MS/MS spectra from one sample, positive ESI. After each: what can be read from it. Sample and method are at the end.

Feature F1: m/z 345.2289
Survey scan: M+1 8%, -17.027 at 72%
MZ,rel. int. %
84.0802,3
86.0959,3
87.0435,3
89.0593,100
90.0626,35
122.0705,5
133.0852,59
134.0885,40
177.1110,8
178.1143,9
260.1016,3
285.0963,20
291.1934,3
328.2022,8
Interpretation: [M+NH4]+ of C14H30O8, probably heptaethylene glycol, OCCOCCOCCOCCOCCOCCOCCO. What was isolated is the M+1 isotope of that ion. RT = 0.7 min Collision energy 27.

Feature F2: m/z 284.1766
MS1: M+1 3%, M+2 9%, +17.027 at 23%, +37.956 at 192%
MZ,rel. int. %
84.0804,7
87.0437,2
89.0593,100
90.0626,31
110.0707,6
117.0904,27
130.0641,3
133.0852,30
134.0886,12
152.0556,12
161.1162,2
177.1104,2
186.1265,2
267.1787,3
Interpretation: Best ion formula, uncertain: C12H27O7+. What was isolated is the M+1 isotope of that ion. RT = 0.7 min Collision energy 27.

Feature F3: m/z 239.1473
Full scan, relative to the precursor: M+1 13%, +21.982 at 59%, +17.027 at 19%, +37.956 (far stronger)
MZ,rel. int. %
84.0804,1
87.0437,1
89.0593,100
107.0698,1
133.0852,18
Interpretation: [M+H]+ of C10H22O6, probably pentaethylene glycol, OCCOCCOCCOCCOCCO. Class: Organooxygen compounds. RT = 0.7 min Collision energy 27.
Ranked candidates for C10H22O6 [M+H]+: pentaethylene glycol, OCCOCCOCCOCCOCCO 0.89 | other 0.11
Peak formulas, by exact mass: m/z 89.0593 C4H9O2+ | m/z 133.0852 C6H13O3+

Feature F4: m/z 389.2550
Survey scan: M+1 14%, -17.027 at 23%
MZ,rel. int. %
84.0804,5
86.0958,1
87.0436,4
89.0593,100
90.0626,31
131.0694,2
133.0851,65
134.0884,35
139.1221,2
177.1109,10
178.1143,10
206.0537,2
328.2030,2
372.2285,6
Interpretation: [M+NH4]+ of C16H34O9, probably Octaethylene glycol, OCCOCCOCCOCCOCCOCCOCCOCCO. What was isolated is the M+1 isotope of that ion. RT = 0.7 min Collision energy 27.

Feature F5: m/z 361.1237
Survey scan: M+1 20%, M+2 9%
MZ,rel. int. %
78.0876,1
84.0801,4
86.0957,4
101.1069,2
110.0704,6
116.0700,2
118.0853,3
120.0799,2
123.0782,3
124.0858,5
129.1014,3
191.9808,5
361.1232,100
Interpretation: Fragments with one fitting formula: 118.0853 C5H12NO2+, 116.0700 C5H10NO2+, 101.1069 C5H13N2+, 86.0957 C5H12N+, 84.0801 C5H10N+. Often a marker: 86.0957 (leucine or isoleucine immonium), 84.0801 (lysine or pipecolate immonium); isomers are possible. RT = 0.7 min Collision energy 27.

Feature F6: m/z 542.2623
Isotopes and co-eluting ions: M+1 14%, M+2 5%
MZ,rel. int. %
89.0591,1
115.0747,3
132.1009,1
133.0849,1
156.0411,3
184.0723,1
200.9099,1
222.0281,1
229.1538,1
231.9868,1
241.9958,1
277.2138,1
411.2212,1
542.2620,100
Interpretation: Fragments with one fitting formula: 89.0591 C4H9O2+. Often a marker: 89.0591 (polyethylene glycol unit); isomers are possible. RT = 0.7 min Collision energy 27.

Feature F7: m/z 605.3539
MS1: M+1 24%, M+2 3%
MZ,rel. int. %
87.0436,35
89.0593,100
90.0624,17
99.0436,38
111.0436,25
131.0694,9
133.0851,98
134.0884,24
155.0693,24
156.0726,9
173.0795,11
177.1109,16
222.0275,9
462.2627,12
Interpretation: C26H54NO14+; most likely C26H50O14 as [M+NH4]+. No structure assigned. What was isolated is the M+1 isotope of that ion. RT = 0.7 min Collision energy 27.

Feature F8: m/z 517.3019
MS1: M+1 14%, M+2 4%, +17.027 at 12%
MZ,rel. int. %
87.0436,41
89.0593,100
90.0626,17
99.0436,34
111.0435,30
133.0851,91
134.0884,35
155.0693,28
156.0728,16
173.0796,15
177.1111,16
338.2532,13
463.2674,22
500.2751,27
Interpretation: Best ion formula, uncertain: C22H46NO12+. What was isolated is the M+1 isotope of that ion. RT = 0.7 min Collision energy 27.

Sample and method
Source: Helicoverpa armigera
Acquired on: Thermo Fusion Tribrid Orbitrap
Method: positive mode
Material: whole larvae
Time: mid response (12-24 h)
Medium: artificial diet
Treatment: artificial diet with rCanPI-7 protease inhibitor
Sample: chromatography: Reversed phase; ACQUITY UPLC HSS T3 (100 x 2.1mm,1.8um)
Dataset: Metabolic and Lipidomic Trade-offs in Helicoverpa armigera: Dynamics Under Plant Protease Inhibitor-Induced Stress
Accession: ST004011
